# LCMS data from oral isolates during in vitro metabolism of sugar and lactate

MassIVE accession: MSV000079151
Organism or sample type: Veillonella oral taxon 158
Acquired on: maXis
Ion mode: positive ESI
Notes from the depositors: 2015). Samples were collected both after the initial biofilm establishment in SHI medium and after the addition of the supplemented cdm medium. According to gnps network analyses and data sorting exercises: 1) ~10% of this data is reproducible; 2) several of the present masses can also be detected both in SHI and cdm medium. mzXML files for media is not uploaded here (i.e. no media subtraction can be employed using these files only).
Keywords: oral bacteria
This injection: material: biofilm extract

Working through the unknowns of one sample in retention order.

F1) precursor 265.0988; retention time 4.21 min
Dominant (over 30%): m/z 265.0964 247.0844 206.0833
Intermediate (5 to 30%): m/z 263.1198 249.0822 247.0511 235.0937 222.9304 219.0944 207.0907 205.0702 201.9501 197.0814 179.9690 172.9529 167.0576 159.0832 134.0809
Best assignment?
Best ion formula, uncertain: C16H13N2O2+.

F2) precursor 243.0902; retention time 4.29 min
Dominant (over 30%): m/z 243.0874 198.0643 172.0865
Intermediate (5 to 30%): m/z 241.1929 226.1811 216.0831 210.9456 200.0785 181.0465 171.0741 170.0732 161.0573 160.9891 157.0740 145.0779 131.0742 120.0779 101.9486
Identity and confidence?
[M+H]+ of C12H10N4O2; best candidate, uncertain: lumichrome, Cc1cc2nc3[nH]c(=O)[nH]c(=O)c3nc2cc1C.

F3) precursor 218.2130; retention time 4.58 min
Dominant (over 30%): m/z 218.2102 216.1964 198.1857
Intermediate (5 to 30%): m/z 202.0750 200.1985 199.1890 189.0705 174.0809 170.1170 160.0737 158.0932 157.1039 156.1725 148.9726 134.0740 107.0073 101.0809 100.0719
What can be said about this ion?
Best ion formula, uncertain: C12H28NO2+.

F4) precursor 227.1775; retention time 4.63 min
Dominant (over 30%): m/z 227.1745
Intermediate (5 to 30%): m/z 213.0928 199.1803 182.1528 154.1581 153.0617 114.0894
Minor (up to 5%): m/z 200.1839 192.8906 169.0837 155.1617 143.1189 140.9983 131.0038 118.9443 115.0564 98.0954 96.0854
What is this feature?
Composition C12H23N2O2+; not identified further. This scan alone may not settle the call.

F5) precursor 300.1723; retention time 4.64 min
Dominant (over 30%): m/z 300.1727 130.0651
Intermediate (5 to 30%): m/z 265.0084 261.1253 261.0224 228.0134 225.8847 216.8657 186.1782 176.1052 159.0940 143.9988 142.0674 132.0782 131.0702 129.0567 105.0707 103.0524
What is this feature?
Best ion formula, uncertain: C17H22N3O2+. Confidence 0.58.
Peak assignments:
- 103.0524 C8H7+ (loss of C9H15N3O2)
- 105.0707 C8H9+ (loss of C9H13N3O2)
- 130.0651 C9H8N+ (loss of C8H14N2O2)
- 132.0782 C4H10N3O2+ (loss of C13H12)
- 176.1052 C11H14NO+ (loss of C6H8N2O)
- 300.1727 precursor

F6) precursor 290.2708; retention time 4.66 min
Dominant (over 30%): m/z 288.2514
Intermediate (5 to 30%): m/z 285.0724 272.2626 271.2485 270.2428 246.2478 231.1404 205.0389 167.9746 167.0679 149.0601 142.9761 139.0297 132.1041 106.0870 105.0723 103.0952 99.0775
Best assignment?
Best ion formula, uncertain: C16H36NO3+. This scan alone may not settle the call.

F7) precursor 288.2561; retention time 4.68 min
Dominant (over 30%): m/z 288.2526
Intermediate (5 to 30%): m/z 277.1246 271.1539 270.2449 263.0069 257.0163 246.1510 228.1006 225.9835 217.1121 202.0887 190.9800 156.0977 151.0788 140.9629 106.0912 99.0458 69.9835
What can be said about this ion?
Best ion formula, uncertain: C16H34NO3+. Much of the strong signal is not assigned to this ion.

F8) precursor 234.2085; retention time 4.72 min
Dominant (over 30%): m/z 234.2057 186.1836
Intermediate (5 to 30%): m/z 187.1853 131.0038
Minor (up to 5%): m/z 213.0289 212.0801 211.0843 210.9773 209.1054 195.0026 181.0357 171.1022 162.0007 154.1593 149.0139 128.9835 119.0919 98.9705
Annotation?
Ranked ion formulas (unconfirmed): C12H28NO3+ (27% of fragment height). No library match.

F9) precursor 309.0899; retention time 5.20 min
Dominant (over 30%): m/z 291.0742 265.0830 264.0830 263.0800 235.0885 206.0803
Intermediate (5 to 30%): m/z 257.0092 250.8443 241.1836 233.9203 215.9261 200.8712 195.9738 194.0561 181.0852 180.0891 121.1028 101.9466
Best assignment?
Best ion formula, uncertain: C17H13N2O4+.

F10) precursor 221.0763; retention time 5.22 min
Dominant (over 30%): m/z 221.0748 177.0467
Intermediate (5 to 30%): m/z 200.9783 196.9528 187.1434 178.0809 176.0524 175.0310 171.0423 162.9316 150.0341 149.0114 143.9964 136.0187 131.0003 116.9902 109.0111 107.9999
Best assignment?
[M+H]+ of C11H12N2OS; best candidate, uncertain: 2-(4-Morpholinyl)benzothiazole, c1ccc2sc(N3CCOCC3)nc2c1.

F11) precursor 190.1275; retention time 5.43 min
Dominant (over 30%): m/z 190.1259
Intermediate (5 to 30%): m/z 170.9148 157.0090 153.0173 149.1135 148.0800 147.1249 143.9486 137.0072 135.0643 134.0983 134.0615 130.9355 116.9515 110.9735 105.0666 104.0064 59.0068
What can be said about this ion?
Best ion formula, uncertain: C9H20NOS+. This scan alone may not settle the call.

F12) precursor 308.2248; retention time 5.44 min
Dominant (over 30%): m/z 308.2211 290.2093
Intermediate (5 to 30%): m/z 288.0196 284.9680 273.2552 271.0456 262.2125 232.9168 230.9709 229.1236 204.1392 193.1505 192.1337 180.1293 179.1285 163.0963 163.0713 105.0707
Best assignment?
Best ion formula, uncertain: C18H30NO3+.

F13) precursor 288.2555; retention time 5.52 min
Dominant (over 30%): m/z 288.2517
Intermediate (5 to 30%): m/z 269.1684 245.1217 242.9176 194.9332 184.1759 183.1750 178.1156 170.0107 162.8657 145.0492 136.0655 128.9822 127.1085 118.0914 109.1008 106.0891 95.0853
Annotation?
Best ion formula, uncertain: C16H34NO3+.

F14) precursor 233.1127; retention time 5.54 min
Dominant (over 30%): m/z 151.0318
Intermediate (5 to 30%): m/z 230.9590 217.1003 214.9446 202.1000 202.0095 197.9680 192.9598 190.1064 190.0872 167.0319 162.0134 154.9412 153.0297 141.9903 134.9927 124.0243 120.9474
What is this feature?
Composition C13H17N2S+; not identified further. This scan alone may not settle the call. Much of the strong signal is not assigned to this ion.

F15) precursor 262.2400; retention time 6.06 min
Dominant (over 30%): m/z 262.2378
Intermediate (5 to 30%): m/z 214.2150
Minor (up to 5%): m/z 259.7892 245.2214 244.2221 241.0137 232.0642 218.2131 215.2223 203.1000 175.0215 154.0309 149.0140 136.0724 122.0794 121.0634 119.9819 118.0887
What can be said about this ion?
Ranked ion formulas (unconfirmed): C14H32NO3+ (37% of fragment height). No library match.

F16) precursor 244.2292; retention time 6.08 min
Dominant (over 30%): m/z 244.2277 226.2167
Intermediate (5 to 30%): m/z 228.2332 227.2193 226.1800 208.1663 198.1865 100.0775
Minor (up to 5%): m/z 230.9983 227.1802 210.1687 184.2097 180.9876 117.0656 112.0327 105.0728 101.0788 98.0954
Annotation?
Best ion formula, uncertain: C14H30NO2+. Confidence 0.63.
Peak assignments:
- 198.1865 C12H24NO+ (loss of C2H6O)
- 226.2167 C14H28NO+ (loss of H2O)
- 244.2277 precursor

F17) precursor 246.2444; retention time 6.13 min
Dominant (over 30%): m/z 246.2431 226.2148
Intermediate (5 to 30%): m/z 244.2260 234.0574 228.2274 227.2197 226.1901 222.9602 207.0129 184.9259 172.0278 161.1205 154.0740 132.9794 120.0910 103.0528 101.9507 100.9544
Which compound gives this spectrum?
Best ion formula, uncertain: C14H32NO2+.

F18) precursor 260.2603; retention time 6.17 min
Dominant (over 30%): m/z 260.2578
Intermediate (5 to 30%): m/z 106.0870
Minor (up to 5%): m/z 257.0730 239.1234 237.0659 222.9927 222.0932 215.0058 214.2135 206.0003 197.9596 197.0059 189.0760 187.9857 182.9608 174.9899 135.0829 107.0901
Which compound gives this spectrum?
Best ion formula, uncertain: C15H34NO2+.

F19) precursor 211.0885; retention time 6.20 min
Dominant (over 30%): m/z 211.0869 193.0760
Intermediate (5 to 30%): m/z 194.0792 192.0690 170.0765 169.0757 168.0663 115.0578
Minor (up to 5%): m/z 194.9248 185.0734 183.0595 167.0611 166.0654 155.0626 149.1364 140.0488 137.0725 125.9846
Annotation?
[M+H]+ of C13H10N2O, probably 1-acetyl beta carboline, CC(=O)c1nccc2c1[nH]c1ccccc12. Class: Harmala alkaloids. Confidence 0.90.
Structure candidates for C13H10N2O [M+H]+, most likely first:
- 1-acetyl beta carboline, CC(=O)c1nccc2c1[nH]c1ccccc12, p=0.90
- none of these, p=0.10
Peak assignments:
- 140.0488 C10H6N+ (loss of C3H5NO)
- 166.0654 C12H8N+ (loss of CH3NO)
- 167.0611 C11H7N2+ (loss of C2H4O)
- 169.0757 C11H9N2+ (loss of C2H2O)
- 193.0760 C13H9N2+ (loss of H2O)
- 211.0869 precursor

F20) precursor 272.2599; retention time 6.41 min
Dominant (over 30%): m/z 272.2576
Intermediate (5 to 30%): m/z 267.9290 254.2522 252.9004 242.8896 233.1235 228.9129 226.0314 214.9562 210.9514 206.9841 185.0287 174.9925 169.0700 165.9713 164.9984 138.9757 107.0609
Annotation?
Best ion formula, uncertain: C16H34NO2+. Much of the strong signal is not assigned to this ion.

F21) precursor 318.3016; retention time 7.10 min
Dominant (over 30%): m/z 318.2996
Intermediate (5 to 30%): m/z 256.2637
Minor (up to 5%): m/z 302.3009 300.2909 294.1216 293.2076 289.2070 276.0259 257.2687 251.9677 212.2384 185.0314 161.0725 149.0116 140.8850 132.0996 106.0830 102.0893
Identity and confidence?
Best ion formula, uncertain: C18H40NO3+. Class: Organonitrogen compounds. Confidence 0.87.
Peak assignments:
- 102.0893 C5H12NO+
- 212.2384 C14H30N+ (loss of C4H10O3)
- 256.2637 C16H34NO+ (loss of C2H6O2)
- 300.2909 C18H38NO2+ (loss of H2O)
- 318.2996 precursor

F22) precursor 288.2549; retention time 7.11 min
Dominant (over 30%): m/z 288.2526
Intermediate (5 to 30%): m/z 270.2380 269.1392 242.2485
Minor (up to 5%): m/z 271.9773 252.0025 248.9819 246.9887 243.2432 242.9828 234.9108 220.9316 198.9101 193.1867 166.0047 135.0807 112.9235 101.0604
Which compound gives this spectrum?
Best ion formula, uncertain: C16H34NO3+.

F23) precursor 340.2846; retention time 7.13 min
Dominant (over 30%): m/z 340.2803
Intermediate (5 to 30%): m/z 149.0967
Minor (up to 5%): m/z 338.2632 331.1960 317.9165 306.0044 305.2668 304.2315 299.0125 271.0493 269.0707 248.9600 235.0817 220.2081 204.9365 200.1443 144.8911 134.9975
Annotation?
Best ion formula, uncertain: C18H39NNaO3+. Another ion of the same compound would help confirm this.

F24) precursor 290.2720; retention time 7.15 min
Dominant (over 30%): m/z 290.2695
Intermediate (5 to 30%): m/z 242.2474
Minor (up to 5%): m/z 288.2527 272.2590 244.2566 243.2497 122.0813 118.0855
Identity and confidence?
Best ion formula, uncertain: C16H36NO3+. This scan alone may not settle the call. Confidence 0.75.
Peak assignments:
- 118.0855 C5H12NO2+ (loss of C11H24O)
- 122.0813 C4H12NO3+ (loss of C12H24)
- 242.2474 C15H32NO+ (loss of CH4O2)
- 272.2590 C16H34NO2+ (loss of H2O)
- 290.2695 precursor

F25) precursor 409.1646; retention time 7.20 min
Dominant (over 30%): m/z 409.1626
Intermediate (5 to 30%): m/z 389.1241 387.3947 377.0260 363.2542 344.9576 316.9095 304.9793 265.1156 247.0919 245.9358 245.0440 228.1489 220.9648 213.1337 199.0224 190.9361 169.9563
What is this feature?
Best ion formula, uncertain: C22H26NaO6+. Another ion of the same compound would help confirm this. Much of the strong signal is not assigned to this ion.
